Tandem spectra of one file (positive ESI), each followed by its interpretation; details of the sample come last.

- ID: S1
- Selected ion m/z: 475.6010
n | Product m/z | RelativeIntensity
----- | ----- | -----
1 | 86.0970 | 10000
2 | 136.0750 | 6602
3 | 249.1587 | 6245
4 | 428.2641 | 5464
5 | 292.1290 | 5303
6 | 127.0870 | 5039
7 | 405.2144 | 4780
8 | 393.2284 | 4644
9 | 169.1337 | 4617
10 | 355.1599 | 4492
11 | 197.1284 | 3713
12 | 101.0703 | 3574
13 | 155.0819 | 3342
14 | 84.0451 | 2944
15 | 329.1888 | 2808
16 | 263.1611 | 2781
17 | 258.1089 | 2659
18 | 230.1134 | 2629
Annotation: By mass alone: 169.1337 C9H17N2O+, 155.0819 C7H11N2O2+, 127.0870 C6H11N2O+. Retention 2.6 min.

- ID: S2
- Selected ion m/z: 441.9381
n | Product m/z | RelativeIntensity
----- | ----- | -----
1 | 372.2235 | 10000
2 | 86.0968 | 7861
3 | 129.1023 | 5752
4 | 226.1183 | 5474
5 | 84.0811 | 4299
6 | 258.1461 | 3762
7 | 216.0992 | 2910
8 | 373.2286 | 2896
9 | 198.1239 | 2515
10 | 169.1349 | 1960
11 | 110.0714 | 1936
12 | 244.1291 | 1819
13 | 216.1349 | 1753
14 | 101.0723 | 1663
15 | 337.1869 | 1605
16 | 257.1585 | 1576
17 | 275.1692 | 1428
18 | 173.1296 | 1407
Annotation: By mass alone: 129.1023 C6H13N2O+, 110.0714 C5H8N3+, 86.0968 C5H12N+, 84.0811 C5H10N+. Often a marker: 110.0714 (histidine immonium), 86.0968 (leucine or isoleucine immonium), 84.0811 (lysine or pipecolate immonium); isomers are possible. Retention 2.3 min.

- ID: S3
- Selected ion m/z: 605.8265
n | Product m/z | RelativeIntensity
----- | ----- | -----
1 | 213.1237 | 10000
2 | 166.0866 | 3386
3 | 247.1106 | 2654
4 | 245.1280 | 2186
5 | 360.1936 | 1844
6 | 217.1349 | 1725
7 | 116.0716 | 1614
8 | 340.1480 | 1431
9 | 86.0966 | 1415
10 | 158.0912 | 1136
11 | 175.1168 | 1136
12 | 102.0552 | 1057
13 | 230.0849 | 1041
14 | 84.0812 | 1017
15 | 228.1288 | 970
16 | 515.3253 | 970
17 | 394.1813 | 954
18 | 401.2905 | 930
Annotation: By mass alone: 166.0866 C9H12NO2+, 102.0552 C4H8NO2+, 86.0966 C5H12N+, 84.0812 C5H10N+. Retention 2.7 min.

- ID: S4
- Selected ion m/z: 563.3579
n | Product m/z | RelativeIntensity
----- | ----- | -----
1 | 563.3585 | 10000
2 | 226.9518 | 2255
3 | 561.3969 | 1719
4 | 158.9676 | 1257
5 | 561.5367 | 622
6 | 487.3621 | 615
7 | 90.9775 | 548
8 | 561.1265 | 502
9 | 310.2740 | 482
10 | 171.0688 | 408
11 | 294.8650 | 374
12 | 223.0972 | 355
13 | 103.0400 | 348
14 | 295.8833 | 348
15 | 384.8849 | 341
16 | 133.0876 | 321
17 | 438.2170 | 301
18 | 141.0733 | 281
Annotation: Ion formula probably C32H51O8+. Retention 6.8 min.

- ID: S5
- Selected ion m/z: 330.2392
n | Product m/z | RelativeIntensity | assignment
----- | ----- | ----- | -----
1 | 86.0971 | 10000 | C5H12N+
2 | 185.1661 | 5073 | 
3 | 136.0755 | 1846 | C8H10NO+
4 | 116.0704 | 1610 | C5H10NO2+
5 | 120.0811 | 1323 | C8H10N+
6 | 169.1348 | 795 | 
7 | 186.1649 | 728 | 
8 | 231.1688 | 682 | 
9 | 217.1541 | 672 | C10H21N2O3+
10 | 87.0997 | 609 | 
11 | 198.1157 | 569 | 
12 | 91.0534 | 526 | C7H7+
13 | 137.0813 | 479 | 
14 | 129.1048 | 439 | 
15 | 132.1008 | 379 | 
16 | 84.0821 | 376 | 
17 | 110.0730 | 376 | 
18 | 255.1250 | 363 | 
Annotation: Ion formula probably C16H32N3O4+. This spectrum alone may not be enough to confirm it. Estimated probability 0.64. Retention 2.4 min.

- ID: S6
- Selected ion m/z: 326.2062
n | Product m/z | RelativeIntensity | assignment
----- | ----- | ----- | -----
1 | 213.1234 | 10000 | C10H17N2O3+
2 | 116.0708 | 4097 | C5H10NO2+
3 | 86.0964 | 3228 | C5H12N+
4 | 84.0809 | 2676 | C5H10N+
5 | 129.1024 | 2362 | C6H13N2O+
6 | 110.0716 | 1854 | C5H8N3+
7 | 214.1264 | 1375 | 
8 | 183.1509 | 1151 | 
9 | 148.0753 | 982 | C9H10NO+
10 | 98.0611 | 943 | C5H8NO+
11 | 211.1444 | 884 | C11H19N2O2+
12 | 120.0813 | 873 | C8H10N+
13 | 84.0444 | 701 | C4H6NO+
14 | 195.0837 | 645 | 
15 | 156.0771 | 634 | C6H10N3O2+
16 | 191.1556 | 569 | 
17 | 141.1051 | 468 | 
18 | 201.1190 | 401 | 
Annotation: Tentatively Ile-Pro-Pro, CCC(C)C(N)C(=O)N1CCCC1C(=O)N1CCCC1C(=O)O or a related isomer (C16H27N3O4, [M+H]+). Likely class: Polypeptides. Estimated probability 0.51. Retention 2.3 min.
Ranked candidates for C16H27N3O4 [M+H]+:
- Leu-Pro-Pro, CC(C)CC(N)C(=O)N1CCCC1C(=O)N1CCCC1C(=O)O, p=30%
- Ile-Pro-Pro, CCC(C)C(N)C(=O)N1CCCC1C(=O)N1CCCC1C(=O)O, p=30%
- something else, p=40%

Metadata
Organism: Prevotella sp. oral taxon 317
Mass spectrometer: maXis
Extract: methanol
Time: 72 h anaerobic incubation
Method: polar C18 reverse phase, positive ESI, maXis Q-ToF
Strain: Prevotella sp. F0108
Medium: fecal culture medium with bile salts
Material: bacterial culture
Title: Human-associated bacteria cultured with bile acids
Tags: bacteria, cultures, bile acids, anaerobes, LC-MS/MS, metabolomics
